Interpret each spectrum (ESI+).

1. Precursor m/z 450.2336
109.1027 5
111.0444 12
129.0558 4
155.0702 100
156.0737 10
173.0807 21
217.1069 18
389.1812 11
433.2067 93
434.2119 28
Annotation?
Likely 1,4,7,14,17,20-hexaoxacyclohexacosane-8,13,21,26-tetrone, O=C1CCCCC(=O)OCCOCCOC(=O)CCCCC(=O)OCCOCCO1 (C20H32O10, [M+NH4]+). Likely class: Carboxylic acids and derivatives. (p = 0.74). Observed at 6.8 min.
Chance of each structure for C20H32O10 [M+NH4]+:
  1,4,7,14,17,20-hexaoxacyclohexacosane-8,13,21,26-tetrone, O=C1CCCCC(=O)OCCOCCOC(=O)CCCCC(=O)OCCOCCO1 0.74
  other 0.26

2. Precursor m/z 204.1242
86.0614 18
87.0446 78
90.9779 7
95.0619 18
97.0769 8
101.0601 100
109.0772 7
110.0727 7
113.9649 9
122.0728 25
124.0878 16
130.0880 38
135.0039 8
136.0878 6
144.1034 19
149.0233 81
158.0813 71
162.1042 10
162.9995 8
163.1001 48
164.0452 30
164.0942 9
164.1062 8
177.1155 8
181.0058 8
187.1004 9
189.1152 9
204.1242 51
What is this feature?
Neutral losses: C2H4O2 to 144.1034. Best ion formula, uncertain: C9H18NO4+. (p = 0.88). Observed at 6.8 min.

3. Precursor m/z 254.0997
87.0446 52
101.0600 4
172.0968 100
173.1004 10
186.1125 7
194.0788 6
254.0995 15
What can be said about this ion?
Tentatively 2-[acetyl(2-acetyloxyethyl)amino]ethyl acetate, CC(=O)OCCN(CCOC(C)=O)C(C)=O (C10H17NO5, [M+Na]+). Likely class: Carboxylic acids and derivatives. (p = 0.65). Observed at 6.8 min.
Chance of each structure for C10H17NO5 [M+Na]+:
  2-[acetyl(2-acetyloxyethyl)amino]ethyl acetate, CC(=O)OCCN(CCOC(C)=O)C(C)=O 0.65
  other 0.35

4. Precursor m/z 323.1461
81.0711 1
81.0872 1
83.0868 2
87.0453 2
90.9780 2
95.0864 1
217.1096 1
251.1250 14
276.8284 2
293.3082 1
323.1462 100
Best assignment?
Fragments: 95.0864 C7H11+, 87.0453 C4H7O2+. Ion C15H24NaO6+, likely [M+Na]+ of C15H24O6; structure open. Observed at 6.8 min.

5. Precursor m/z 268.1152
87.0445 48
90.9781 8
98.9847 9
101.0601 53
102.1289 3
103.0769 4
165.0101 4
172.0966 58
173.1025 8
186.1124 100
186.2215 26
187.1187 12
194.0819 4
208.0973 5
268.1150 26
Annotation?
Ion C11H19NNaO5+, likely [M+Na]+ of C11H19NO5; structure open. Likely class: Carboxylic acids and derivatives. Another ion of the same compound would help confirm this. (p = 0.82). Observed at 6.8 min.

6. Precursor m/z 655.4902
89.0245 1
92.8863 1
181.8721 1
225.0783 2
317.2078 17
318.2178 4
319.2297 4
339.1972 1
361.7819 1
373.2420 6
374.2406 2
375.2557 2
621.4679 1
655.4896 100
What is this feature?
Best ion formula, uncertain: C39H68NaO6+. This scan alone may not settle the call. Observed at 6.8 min.

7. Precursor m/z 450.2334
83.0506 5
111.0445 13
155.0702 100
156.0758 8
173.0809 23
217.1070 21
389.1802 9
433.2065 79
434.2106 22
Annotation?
Peaks explained: 433.2065 C20H33O10+, 155.0702 C8H11O3+. Likely 1,4,7,14,17,20-hexaoxacyclohexacosane-8,13,21,26-tetrone, O=C1CCCCC(=O)OCCOCCOC(=O)CCCCC(=O)OCCOCCO1 (C20H32O10, [M+NH4]+). Likely class: Carboxylic acids and derivatives. (p = 0.74). Observed at 6.9 min.
Chance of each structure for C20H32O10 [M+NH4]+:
  1,4,7,14,17,20-hexaoxacyclohexacosane-8,13,21,26-tetrone, O=C1CCCCC(=O)OCCOCCOC(=O)CCCCC(=O)OCCOCCO1 0.74
  other 0.26

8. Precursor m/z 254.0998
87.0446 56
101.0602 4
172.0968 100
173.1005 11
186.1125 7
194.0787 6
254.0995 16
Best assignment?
Tentatively 2-[acetyl(2-acetyloxyethyl)amino]ethyl acetate, CC(=O)OCCN(CCOC(C)=O)C(C)=O (C10H17NO5, [M+Na]+). Likely class: Carboxylic acids and derivatives. (p = 0.65). Observed at 6.9 min.
Chance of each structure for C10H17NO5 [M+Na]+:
  2-[acetyl(2-acetyloxyethyl)amino]ethyl acetate, CC(=O)OCCN(CCOC(C)=O)C(C)=O 0.65
  other 0.35

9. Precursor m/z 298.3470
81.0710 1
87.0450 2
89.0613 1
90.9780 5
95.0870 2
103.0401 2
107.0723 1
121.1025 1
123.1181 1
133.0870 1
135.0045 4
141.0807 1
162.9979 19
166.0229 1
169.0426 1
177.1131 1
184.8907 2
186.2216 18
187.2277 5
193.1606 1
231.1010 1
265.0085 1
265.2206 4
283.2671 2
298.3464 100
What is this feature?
Best ion formula, uncertain: C20H44N+. Observed at 6.9 min.

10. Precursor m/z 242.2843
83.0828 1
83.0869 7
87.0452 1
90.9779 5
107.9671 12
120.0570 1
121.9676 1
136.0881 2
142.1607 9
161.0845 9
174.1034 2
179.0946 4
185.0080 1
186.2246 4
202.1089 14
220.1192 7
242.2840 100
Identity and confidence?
Best ion formula, uncertain: C16H36N+. Observed at 6.9 min.

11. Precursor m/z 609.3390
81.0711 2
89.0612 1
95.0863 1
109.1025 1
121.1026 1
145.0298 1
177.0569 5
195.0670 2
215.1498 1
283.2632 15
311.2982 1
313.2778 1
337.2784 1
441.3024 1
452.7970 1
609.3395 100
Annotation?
Best ion formula, uncertain: C34H50NaO8+. This scan alone may not settle the call. (p = 0.72). Observed at 6.9 min.

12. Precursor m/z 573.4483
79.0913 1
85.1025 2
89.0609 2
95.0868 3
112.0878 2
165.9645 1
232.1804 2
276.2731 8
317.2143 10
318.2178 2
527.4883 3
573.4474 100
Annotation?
Best ion formula, uncertain: C34H62NaO5+. This scan alone may not settle the call. Observed at 6.9 min.

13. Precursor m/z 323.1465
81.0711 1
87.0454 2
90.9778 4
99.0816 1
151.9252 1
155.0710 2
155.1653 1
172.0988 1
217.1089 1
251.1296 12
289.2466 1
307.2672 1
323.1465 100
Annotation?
Fragment formulas: 251.1296 C14H19O4+, 155.0710 C8H11O3+, 99.0816 C6H11O+. Best ion formula, uncertain: C15H24NaO6+. (p = 0.73). Observed at 6.9 min.
Chance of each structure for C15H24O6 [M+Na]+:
  2-[2-(2-prop-2-enoyloxypropoxy)propoxy]propyl prop-2-enoate, C=CC(=O)OCC(C)OCC(C)OCC(C)OC(=O)C=C 0.17
  3-[3-(3-prop-2-enoyloxypropoxy)propoxy]propyl prop-2-enoate, C=CC(=O)OCCCOCCCOCCCOC(=O)C=C 0.05
  C=CC(=O)OCCOC(=O)CCCCCCCCC(=O)O (in silico) 0.05
  8-oxo-8-(4-prop-2-enoyloxybutoxy)octanoic acid, C=CC(=O)OCCCCOC(=O)CCCCCCC(=O)O 0.04
  C=CC(=O)OC(C)COCC(C)OCC(C)OC(=O)C=C 0.04
  other 0.65

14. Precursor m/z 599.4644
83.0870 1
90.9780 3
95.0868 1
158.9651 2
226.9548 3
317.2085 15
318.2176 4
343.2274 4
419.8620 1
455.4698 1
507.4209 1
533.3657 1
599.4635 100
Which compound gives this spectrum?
Best ion formula, uncertain: C36H64NaO5+. This scan alone may not settle the call. (p = 0.71). Observed at 6.9 min.

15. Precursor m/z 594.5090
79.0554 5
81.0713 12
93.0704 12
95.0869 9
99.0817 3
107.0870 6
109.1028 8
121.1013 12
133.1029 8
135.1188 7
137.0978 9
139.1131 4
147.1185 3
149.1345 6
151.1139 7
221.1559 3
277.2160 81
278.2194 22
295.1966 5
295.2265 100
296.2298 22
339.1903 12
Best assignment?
Best ion formula, uncertain: C36H68NO5+. Another ion of the same compound would help confirm this. (p = 0.56). Observed at 6.9 min.

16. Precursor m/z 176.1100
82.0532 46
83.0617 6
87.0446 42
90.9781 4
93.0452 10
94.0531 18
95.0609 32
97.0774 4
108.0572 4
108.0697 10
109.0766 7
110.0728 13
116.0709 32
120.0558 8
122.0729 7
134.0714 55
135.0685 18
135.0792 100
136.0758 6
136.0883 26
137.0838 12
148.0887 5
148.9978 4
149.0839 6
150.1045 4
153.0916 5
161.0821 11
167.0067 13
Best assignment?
No confident formula. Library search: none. Observed at 7.0 min.

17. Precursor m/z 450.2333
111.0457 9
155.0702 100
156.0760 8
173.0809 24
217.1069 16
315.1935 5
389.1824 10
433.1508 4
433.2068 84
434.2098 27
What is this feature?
Neutral losses: NH3 to 433.2068. Peaks explained: 433.2068 C20H33O10+, 389.1824 C18H29O9+, 217.1069 C10H17O5+, 173.0809 C8H13O4+, 155.0702 C8H11O3+. Likely 1,4,7,14,17,20-hexaoxacyclohexacosane-8,13,21,26-tetrone, O=C1CCCCC(=O)OCCOCCOC(=O)CCCCC(=O)OCCOCCO1 (C20H32O10, [M+NH4]+). Likely class: Carboxylic acids and derivatives. (p = 0.73). Observed at 7.0 min.
Chance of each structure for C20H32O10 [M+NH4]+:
  1,4,7,14,17,20-hexaoxacyclohexacosane-8,13,21,26-tetrone, O=C1CCCCC(=O)OCCOCCOC(=O)CCCCC(=O)OCCOCCO1 0.73
  other 0.27

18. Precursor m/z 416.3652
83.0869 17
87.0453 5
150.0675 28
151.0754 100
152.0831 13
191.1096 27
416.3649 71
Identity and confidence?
Tentative formulas, best first: C24H51NO2P+ 0.11. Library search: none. Observed at 7.0 min.

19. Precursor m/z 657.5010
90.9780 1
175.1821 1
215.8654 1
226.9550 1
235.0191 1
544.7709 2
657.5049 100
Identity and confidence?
Likely inorganic or metal-containing ion. (p = 0.65). Observed at 7.0 min.

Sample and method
Source: Zea mays
Instrument: Q-Exactive
Method: Q-Exactive LC-MS/MS
Project: 3D-Maize I
Accession: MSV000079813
